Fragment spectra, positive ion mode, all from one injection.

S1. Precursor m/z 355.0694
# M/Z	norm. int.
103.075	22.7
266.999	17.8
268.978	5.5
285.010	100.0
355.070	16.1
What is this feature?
Likely siloxane background ion. Confidence 0.95. RT = 2149 s

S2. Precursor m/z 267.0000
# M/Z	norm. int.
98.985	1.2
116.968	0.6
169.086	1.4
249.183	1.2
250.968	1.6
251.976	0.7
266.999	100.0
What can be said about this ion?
Likely inorganic or metal-containing ion. This scan alone may not settle the call. Confidence 0.73. RT = 2353 s

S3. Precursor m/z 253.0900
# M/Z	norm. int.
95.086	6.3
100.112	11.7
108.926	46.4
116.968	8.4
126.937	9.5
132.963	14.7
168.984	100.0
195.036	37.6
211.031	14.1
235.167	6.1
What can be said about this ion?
Low-mass fragments fit 95.086 C7H11+. No formula scored well. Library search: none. RT = 2272 s

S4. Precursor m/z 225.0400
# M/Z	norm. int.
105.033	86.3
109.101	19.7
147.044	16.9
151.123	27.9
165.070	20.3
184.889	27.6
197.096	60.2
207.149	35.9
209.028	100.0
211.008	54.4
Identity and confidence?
No formula scored well. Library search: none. RT = 2123 s

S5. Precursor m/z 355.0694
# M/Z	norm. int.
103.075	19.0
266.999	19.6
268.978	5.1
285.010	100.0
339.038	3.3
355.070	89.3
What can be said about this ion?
Likely siloxane background ion. Confidence 0.95. RT = 2434 s

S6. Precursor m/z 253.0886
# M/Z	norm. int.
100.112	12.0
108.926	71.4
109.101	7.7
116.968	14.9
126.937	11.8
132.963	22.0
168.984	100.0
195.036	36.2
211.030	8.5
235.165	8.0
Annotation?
Low-mass fragments fit 109.101 C8H13+. No formula scored well. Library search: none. RT = 2150 s

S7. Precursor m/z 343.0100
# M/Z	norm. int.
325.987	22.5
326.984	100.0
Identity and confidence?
Likely inorganic or metal-containing ion. Confidence 0.80. RT = 2114 s

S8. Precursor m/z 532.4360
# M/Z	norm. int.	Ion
97.065	5.9	C6H9O+
100.112	100.0	C6H14N+
104.060	3.9
127.022	5.1
131.071	4.7	C6H11O3+
375.172	27.0
431.235	23.7
487.287	6.0
512.562	4.1
Which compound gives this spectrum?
Tentative composition C33H58NO4+. This scan alone may not settle the call. Confidence 0.74. RT = 2280 s

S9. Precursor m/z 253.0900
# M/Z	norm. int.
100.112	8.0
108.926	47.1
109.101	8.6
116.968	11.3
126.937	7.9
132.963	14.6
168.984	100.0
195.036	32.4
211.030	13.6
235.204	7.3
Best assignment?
Low-mass fragments fit 109.101 C8H13+. No formula scored well. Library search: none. RT = 2210 s

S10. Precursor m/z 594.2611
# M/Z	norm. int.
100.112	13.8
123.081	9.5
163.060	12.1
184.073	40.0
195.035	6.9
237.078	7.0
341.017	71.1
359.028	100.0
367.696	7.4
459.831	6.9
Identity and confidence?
Likely siloxane background ion. Confidence 0.95. RT = 2238 s

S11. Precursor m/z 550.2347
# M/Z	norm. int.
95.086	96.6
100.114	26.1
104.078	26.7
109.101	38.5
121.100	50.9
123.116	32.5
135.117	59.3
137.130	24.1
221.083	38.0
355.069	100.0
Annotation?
Likely siloxane background ion. This scan alone may not settle the call. Confidence 0.93. RT = 2139 s

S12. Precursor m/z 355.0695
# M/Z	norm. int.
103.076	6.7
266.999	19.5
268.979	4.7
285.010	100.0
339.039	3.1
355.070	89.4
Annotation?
Likely siloxane background ion. Confidence 0.95. RT = 2358 s

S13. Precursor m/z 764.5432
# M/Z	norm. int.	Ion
109.100	4.9
123.081	5.0	C8H11O+
184.073	100.0	C5H15NO4P+
184.130	5.7
185.077	10.4
207.132	6.1
235.812	4.6
262.841	4.7
406.160	4.4
623.502	9.7	C34H72O7P+ loss of C6H7NO3
What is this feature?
Probably PS 34:0, C40H78NO10P, as [M+H]+. Confidence 0.81. RT = 2373 s

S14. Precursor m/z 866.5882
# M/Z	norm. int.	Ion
119.086	10.0	C9H11+
184.073	42.7	C5H15NO4P+
207.997	39.5
339.289	100.0	C21H39O3+
385.273	58.2
463.218	70.6
464.222	58.1
509.202	63.3
510.207	58.9
580.379	17.6
What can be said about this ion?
Tentatively the lipid PS 42:5 (C48H84NO10P, [M+H]+). Confidence 0.65. RT = 2290 s

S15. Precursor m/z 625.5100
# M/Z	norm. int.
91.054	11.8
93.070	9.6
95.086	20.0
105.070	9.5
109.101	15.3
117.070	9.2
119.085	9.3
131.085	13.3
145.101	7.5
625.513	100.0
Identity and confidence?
Low-mass fragments fit 145.101 C11H13+, 131.085 C10H11+, 119.085 C9H11+, 117.070 C9H9+, 109.101 C8H13+, 105.070 C8H9+, 95.086 C7H11+, 93.070 C7H9+, 91.054 C7H7+. No formula scored well. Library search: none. RT = 2428 s

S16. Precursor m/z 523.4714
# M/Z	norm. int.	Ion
95.086	100.0	C7H11+
97.101	21.8	C7H13+
109.101	63.6	C8H13+
111.117	9.8	C8H15+
123.117	29.2	C9H15+
137.132	11.1	C10H17+
151.148	3.2
211.205	7.2	C14H27O+
239.237	3.2
523.471	13.2	C33H63O4+ (precursor)
Best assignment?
Tentative composition C33H63O4+. RT = 2392 s

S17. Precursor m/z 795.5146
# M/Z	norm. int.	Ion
311.190	6.1
313.211	10.6
367.267	12.2
457.214	10.1
459.244	9.7
623.539	100.0	C42H71O3+ loss of C2H5O7P
641.477	6.2
777.560	6.5
Which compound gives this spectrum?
C44H76O10P+; most likely C44H77O11P as [M+H-H2O]+. No structure assigned. This scan alone may not settle the call. Confidence 0.90. RT = 2411 s

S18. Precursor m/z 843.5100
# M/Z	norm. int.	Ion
120.966	40.6
184.073	13.6	C9H12O4+•
195.002	13.5	C3H9NaO6P+
339.289	81.2	C21H39O3+
385.273	54.2	C25H37O3+
407.255	65.2
441.235	9.5
459.248	100.0	C21H41NaO7P+
487.222	11.2	C25H37NaO6P+
505.231	93.0	C25H39NaO7P+
Which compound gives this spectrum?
C46H77NaO10P+; most likely C46H77O10P as [M+Na]+. No structure assigned. Confidence 0.87. RT = 2283 s

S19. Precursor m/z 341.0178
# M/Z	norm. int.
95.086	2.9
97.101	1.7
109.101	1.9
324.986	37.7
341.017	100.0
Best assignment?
Ranked ion formulas (unconfirmed): C10H15O9P2+ (62% of fragment height); C12H15KO7P+ (62% of fragment height). The first would be C10H14O9P2 as [M+H]+. If C10H15O9P2+: assigned ions: 324.986 C9H11O9P2+, 109.101 C8H13+, 97.101 C7H13+, 95.086 C7H11+. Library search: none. RT = 2348 s

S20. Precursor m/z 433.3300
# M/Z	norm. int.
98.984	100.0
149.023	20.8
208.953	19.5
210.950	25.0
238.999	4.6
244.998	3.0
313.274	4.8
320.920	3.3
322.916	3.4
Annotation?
Tentative composition C27H45O4+. Much of the strong signal is not assigned to this ion. RT = 2213 s

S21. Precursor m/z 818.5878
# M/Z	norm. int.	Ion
95.085	10.4	C7H11+
184.073	37.0	C5H15NO4P+
313.274	8.7	C19H37O3+
337.273	90.0	C21H37O3+
339.289	100.0	C21H39O3+
461.203	14.7
462.205	11.7
463.219	15.8
464.224	9.9
623.501	24.8
Identity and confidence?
Probably PS 38:1, C44H84NO10P, as [M+H]+. Confidence 0.89. RT = 2386 s

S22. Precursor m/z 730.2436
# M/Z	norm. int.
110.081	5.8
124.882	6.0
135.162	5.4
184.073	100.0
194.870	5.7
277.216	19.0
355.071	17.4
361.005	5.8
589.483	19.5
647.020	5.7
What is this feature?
Ranked ion formulas (unconfirmed): C34H40N3O15+ (55% of fragment height). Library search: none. RT = 2195 s

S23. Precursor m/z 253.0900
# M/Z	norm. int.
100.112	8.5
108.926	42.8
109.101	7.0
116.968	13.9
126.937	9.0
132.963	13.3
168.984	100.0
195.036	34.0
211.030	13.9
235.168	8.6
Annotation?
Low-mass fragments fit 109.101 C8H13+. No formula scored well. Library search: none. RT = 2345 s

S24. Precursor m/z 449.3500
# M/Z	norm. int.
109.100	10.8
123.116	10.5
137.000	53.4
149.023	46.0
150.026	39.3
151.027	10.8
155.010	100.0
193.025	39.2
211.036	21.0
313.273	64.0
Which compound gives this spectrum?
Low-mass fragments fit 123.116 C9H15+, 109.100 C8H13+. No formula scored well. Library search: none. RT = 2450 s

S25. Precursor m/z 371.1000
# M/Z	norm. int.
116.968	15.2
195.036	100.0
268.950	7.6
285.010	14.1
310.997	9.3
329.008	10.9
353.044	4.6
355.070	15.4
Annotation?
Likely siloxane background ion. This scan alone may not settle the call. Confidence 0.93. RT = 2126 s

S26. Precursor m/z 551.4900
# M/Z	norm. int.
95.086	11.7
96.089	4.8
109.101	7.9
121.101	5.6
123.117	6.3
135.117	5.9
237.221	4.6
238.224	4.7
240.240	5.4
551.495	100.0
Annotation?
Low-mass fragments fit 135.117 C10H15+, 123.117 C9H15+, 121.101 C9H13+, 109.101 C8H13+, 95.086 C7H11+. No formula scored well. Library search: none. RT = 2462 s

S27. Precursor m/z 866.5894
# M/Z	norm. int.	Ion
184.073	55.0	C5H15NO4P+
207.998	32.0
339.289	100.0	C21H39O3+
385.273	46.8
463.219	13.9
464.219	14.8	C24H35NO6P+
509.202	24.6
510.206	31.3
527.218	15.6
528.216	19.0
Identity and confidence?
Tentatively the lipid PS 42:5 (C48H84NO10P, [M+H]+). Confidence 0.56. RT = 2223 s

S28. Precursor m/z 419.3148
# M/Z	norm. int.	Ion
123.117	5.5	C9H15+
137.133	3.1
141.017	3.7
149.023	100.0	C8H5O3+
228.019	3.0
240.975	3.2
265.251	4.2
286.102	3.6
348.974	4.6
361.015	6.0
Which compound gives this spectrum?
C26H43O4+; most likely C26H42O4 as [M+H]+. No structure assigned. Confidence 0.70. RT = 2324 s.
Possible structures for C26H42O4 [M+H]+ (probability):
- Diisononyl phthalate, CC(C)CCCCCCOC(=O)c1ccccc1C(=O)OCCCCCCC(C)C (0.25)
- Octyl decyl phthalate, CCCCCCCCCCOC(=O)c1ccccc1C(=O)OCCCCCCCC (0.06)
- 2-O-(5-methylhexyl) 1-O-undecyl benzene-1,2-dicarboxylate, CCCCCCCCCCCOC(=O)c1ccccc1C(=O)OCCCCC(C)C (0.04)
- 1-O-dodecyl 2-O-(4-methylpentyl) benzene-1,2-dicarboxylate, CCCCCCCCCCCCOC(=O)c1ccccc1C(=O)OCCCC(C)C (0.04)
- Dinonyl phthalate, CCCCCCCCCOC(=O)c1ccccc1C(=O)OCCCCCCCCC (0.04)
- not listed (0.57)

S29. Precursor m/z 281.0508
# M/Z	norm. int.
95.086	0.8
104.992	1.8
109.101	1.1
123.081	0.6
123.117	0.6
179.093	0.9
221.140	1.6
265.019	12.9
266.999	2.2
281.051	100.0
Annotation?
No formula scored well. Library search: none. RT = 2216 s

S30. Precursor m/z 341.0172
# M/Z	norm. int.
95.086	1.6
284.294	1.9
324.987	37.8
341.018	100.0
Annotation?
Ranked ion formulas (unconfirmed): C12H15Cl2O7+ (67% of fragment height). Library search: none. RT = 2147 s

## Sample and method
Organism: Mus musculus
Mass spectrometer: LTQ Orbitrap Velos
Sample: material: lung; method: lipidomics LC-MS/MS positive mode, LTQ Orbitrap Velos; time: 4 days
Dataset: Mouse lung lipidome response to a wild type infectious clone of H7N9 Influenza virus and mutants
Keywords: omics, lipidomics, H7N9
